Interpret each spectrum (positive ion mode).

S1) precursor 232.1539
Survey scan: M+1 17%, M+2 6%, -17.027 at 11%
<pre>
* 85.028 Th, 10000 C4H5O2+
* 112.670 Th, 1037
* 125.286 Th, 1181
* 232.154 Th, 1866 precursor
</pre>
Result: Composition C11H22NO4+; not identified further. A better scan would help confirm this. RT = 124 s Energy setting: 50.

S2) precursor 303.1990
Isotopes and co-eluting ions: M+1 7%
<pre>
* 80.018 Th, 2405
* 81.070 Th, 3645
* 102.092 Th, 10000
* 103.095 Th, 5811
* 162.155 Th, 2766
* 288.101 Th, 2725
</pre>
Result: Composition C15H28NO5+; not identified further. What was isolated is the M+1 isotope of that ion. RT = 124 s Energy setting: 50.

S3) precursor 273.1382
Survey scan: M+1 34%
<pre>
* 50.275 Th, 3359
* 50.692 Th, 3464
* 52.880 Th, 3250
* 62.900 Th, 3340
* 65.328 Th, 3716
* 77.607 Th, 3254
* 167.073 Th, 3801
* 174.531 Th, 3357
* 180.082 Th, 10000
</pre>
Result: Composition C19H17N2+; not identified further. A better scan would help confirm this. Some main peaks are unassigned, so the spectrum may be mixed. RT = 124 s Energy setting: 50.

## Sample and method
Instrument: Thermo Orbitrap Exploris 240
Run type: pooled QC
Sample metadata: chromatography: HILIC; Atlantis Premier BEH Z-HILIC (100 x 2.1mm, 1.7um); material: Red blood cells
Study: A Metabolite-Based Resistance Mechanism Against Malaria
